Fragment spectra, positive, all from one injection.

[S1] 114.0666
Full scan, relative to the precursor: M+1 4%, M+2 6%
- 61.0667(14)
- 69.0705(20)
- 72.0452(18) "C3H6NO+ (CH2N2 lost)"
- 75.9941(11)
- 86.0719(90) "C3H8N3+ (CO lost)"
- 96.0812(18)
- 114.0666(1000) "C4H8N3O+ precursor"
Assignment: [M+H]+ of C4H7N3O; best candidate, uncertain: Creatinine, CN1CC(=O)NC1=N. (p = 0.51). Elutes at 0.2 min.
Possible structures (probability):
Creatinine, CN1CC(=O)NC1=N as [M+H]+, p=51%
Creatine, CN(CC(=O)O)C(=N)N as [M+H-H2O]+, p=7%
other, p=42%

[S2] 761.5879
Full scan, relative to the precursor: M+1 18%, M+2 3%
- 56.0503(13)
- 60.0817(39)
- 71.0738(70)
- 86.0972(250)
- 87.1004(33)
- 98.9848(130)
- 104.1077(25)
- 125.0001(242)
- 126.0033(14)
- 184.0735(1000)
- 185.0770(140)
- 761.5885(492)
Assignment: The ion is C42H83NO8P+. Likely class: Glycerophospholipids. The selected precursor is its M+1 isotope peak. (p = 0.97). Elutes at 2.4 min.

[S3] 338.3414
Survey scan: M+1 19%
- 53.9794(10)
- 55.0550(40) "C4H7+"
- 56.0462(9)
- 57.0707(39) "C4H9+"
- 69.0705(16) "C5H9+"
- 79.0549(9)
- 81.0702(12)
- 83.0865(20) "C6H11+"
- 88.0762(25) "C4H10NO+"
- 97.1022(12)
- 100.0758(11)
- 128.1070(12)
- 135.1182(13)
- 149.1323(17) "C11H17+"
- 256.2636(328) "C16H34NO+ (C6H10 lost)"
- 286.9822(10)
- 303.3036(12)
- 321.3140(26)
- 338.3417(1000) "C22H44NO+ precursor"
Assignment: C22H44NO+; most likely C22H43NO as [M+H]+. No structure assigned. (p = 0.73). Elutes at 2.4 min.

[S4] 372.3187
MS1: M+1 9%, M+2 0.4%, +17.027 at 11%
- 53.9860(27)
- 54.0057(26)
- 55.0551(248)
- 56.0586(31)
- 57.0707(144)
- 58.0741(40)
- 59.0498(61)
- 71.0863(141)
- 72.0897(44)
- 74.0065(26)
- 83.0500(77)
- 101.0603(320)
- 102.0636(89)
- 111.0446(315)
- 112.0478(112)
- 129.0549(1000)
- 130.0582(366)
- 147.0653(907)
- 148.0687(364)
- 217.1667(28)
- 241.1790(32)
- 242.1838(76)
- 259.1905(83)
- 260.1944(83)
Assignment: Likely Di(2-ethylhexyl) adipate, CCCCC(CC)COC(=O)CCCCC(=O)OCC(CC)CCCC (C22H42O4, [M+H]+). Likely class: Fatty Acyls. The selected precursor is its M+1 isotope peak. (p = 0.83). Elutes at 2.4 min.

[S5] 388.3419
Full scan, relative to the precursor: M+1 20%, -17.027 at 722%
- 53.9852(264)
- 55.0552(337) "C4H7+"
- 105.8813(270)
- 111.0439(292) "C6H7O2+"
- 129.0550(1000) "C6H9O3+"
- 147.0653(875) "C6H11O4+"
- 296.6906(287)
- 301.8488(686)
- 303.7866(257)
- 371.3176(305) "C22H43O4+ (NH3 lost)"
Assignment: [M+NH4]+ of C22H42O4; best candidate, uncertain: Di(2-ethylhexyl) adipate, CCCCC(CC)COC(=O)CCCCC(=O)OCC(CC)CCCC. Likely class: Fatty Acyls. (p = 0.60). Elutes at 2.5 min.
Possible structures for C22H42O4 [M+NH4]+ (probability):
Di(2-ethylhexyl) adipate, CCCCC(CC)COC(=O)CCCCC(=O)OCC(CC)CCCC, p=60%
Dioctyl adipate, CCCCCCCCOC(=O)CCCCC(=O)OCCCCCCCC, p=13%
dioctan-2-yl hexanedioate, CCCCCCC(C)OC(=O)CCCCC(=O)OC(C)CCCCCC, p=4%
other, p=23%

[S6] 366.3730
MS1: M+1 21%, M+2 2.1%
- 55.0551(34) "C4H7+"
- 57.0708(22) "C4H9+"
- 57.9506(8)
- 74.0606(10)
- 88.0761(19) "C4H10NO+"
- 216.0240(9)
- 267.2913(8)
- 284.2948(387) "C18H38NO+ (C6H10 lost)"
- 301.7937(12)
- 366.3731(1000) "C24H48NO+ precursor"
Assignment: [M+H]+ of C24H47NO; a weak lead is N-cyclohexyloctadecanamide, CCCCCCCCCCCCCCCCCC(=O)NC1CCCCC1 or something close to it. (p = 0.70). Elutes at 2.5 min.
Possible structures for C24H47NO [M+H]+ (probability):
N-cyclohexyloctadecanamide, CCCCCCCCCCCCCCCCCC(=O)NC1CCCCC1, p=70%
other, p=30%

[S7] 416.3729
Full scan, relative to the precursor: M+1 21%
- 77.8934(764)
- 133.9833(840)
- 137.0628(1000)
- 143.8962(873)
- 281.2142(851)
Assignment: Tentative composition C24H50NO4+. Much of the strong signal is not assigned to this ion. Elutes at 2.5 min.

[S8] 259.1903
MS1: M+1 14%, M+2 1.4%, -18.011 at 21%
- 52.9152(25)
- 53.9870(29)
- 55.0551(182) "C4H7+"
- 57.0706(103) "C4H9+"
- 59.0499(86) "C3H7O+"
- 71.0863(171) "C5H11+"
- 71.0900(27)
- 83.0495(98) "C5H7O+"
- 101.0602(385) "C5H9O2+"
- 111.0445(464) "C6H7O2+"
- 129.0548(1000) "C6H9O3+"
- 147.0654(558) "C6H11O4+"
Assignment: Likely Mono(2-ethylhexyl) adipate, CCCCC(CC)COC(=O)CCCCC(=O)O or a close isomer (C14H26O4, [M+H]+). Likely class: Fatty Acyls. (p = 0.83). Elutes at 2.5 min.
Possible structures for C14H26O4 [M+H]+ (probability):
Mono(2-ethylhexyl) adipate, CCCCC(CC)COC(=O)CCCCC(=O)O, p=40%
Diisobutyl adipate, CC(C)COC(=O)CCCCC(=O)OCC(C)C, p=4%
other, p=56%

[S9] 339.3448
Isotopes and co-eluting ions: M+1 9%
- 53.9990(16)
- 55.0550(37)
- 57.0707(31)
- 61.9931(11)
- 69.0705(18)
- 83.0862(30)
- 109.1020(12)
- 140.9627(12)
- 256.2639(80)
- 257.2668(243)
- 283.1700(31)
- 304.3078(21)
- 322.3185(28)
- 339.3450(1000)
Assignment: The ion is C22H44NO+. The selected precursor is its M+1 isotope peak. Elutes at 2.5 min.

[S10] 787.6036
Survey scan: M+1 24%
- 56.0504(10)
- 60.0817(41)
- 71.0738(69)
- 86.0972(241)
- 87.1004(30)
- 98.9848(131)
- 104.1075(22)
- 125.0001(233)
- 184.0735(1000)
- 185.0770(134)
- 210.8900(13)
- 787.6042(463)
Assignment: The ion is C44H85NO8P+. Likely class: Glycerophospholipids. The selected precursor is its M+1 isotope peak. (p = 0.97). Elutes at 2.6 min.

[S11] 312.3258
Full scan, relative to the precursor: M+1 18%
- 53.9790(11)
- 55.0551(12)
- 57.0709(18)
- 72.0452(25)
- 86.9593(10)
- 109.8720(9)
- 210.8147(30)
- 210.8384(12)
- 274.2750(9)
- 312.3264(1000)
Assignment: Tentative composition C20H42NO+. Elutes at 2.6 min.

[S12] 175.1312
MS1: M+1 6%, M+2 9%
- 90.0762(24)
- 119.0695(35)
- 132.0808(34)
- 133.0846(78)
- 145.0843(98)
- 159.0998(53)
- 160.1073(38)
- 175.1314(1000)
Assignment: The ion is C12H16N+. The selected precursor is its M+1 isotope peak. Elutes at 2.6 min.

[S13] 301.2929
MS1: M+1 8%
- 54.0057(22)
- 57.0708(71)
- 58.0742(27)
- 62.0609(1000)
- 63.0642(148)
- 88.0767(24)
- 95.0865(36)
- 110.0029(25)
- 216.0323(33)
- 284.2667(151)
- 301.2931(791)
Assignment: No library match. No formula scored well. Losses from the precursor: NH3 to 284.2667. Elutes at 2.6 min.

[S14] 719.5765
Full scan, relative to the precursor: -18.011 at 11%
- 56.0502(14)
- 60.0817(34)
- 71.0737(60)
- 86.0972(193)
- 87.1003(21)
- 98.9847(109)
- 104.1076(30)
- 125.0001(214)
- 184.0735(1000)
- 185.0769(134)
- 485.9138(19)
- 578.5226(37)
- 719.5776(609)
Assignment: [M+H]+ of PC O-32:1, C40H80NO7P. The selected precursor is its M+1 isotope peak. (p = 0.90). Elutes at 2.6 min.

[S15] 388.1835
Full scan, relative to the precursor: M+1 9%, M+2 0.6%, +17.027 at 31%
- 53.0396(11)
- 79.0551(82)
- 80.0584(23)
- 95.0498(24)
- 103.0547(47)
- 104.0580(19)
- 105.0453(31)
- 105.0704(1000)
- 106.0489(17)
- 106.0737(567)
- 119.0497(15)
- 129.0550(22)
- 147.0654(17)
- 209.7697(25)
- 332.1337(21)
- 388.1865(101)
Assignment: [M+H]+ of C22H26O6; best candidate, uncertain: Cc1ccc(C2OC3COC(c4ccc(C)cc4)OC3C(C(O)CO)O2)cc1. The selected precursor is its M+1 isotope peak. (p = 0.54). Elutes at 2.6 min.

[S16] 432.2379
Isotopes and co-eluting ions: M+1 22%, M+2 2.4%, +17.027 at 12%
- 53.9981(60) "C2NO+"
- 54.0054(61)
- 79.9332(48)
- 91.0547(80) "C7H7+"
- 93.0704(49) "C7H9+"
- 95.0499(52) "C6H7O+"
- 103.0544(75) "C8H7+"
- 105.0704(1000) "C8H9+"
- 111.0443(55) "C6H7O2+"
- 121.0651(301) "C8H9O+"
- 129.0551(56) "C6H9O3+"
- 147.0659(75) "C6H11O4+"
- 209.7633(106)
- 267.1227(150) "C14H19O5+"
- 301.7988(77)
- 387.1802(539) "C22H27O6+ (C2H7N lost)"
- 432.2396(383) "C24H34NO6+ precursor"
Assignment: Tentative composition C24H34NO6+. This scan alone may not settle the call. (p = 0.83). Elutes at 2.6 min.

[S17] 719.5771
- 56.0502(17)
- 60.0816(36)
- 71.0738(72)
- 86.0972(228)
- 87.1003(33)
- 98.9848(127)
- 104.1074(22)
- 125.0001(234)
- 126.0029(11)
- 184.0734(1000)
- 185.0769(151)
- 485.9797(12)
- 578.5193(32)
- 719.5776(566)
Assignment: [M+H]+ of PC O-32:1, C40H80NO7P. The selected precursor is its M+1 isotope peak. (p = 0.91). Elutes at 2.7 min.

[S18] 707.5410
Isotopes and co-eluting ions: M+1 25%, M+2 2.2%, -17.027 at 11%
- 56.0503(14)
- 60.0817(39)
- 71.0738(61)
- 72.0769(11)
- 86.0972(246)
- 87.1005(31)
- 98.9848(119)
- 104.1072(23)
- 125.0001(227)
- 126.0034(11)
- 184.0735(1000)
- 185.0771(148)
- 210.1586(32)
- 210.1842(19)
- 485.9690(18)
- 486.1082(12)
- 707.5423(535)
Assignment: Likely the lipid PC 30:0 (C38H76NO8P, [M+H]+). The selected precursor is its M+1 isotope peak. (p = 0.84). Elutes at 2.7 min.

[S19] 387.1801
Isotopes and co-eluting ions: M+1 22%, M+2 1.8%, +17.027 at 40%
- 53.0395(11)
- 77.0395(10)
- 79.0550(67) "C6H7+"
- 95.0498(23)
- 103.0547(38)
- 105.0453(26)
- 105.0704(1000) "C8H9+"
- 119.0501(15)
- 210.0026(17)
- 387.1812(59) "C22H27O6+ precursor"
Assignment: [M+H]+ of C22H26O6; best candidate, uncertain: Cc1ccc(C2OC3COC(c4ccc(C)cc4)OC3C(C(O)CO)O2)cc1. (p = 0.59). Elutes at 2.7 min.
Possible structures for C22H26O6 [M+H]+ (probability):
Cc1ccc(C2OC3COC(c4ccc(C)cc4)OC3C(C(O)CO)O2)cc1, p=59%
other, p=41%

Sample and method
Species: Homo sapiens
Acquired on: Thermo Q Exactive HF hybrid Orbitrap
Preparation in this study: Lipid extraction (Vorkas method), dried and resolubilized in isopropanol:acetonitrile:water; UPLC-MS/MS on CSH-C18 column, Q Exactive HF, polarity switching, data-dependent Top 10; LipidBlast search.
Sample: treatment: vehicle (PBS); material: cultured PDAC cells; chromatography: HILIC; WatersTM CSH-C18 (2.1 x100 mm, 1.7 μm)
Study: Targeting Pancreatic Cancer Metabolic Dependencies through Glutamine Antagonism (Lipidomics-human)
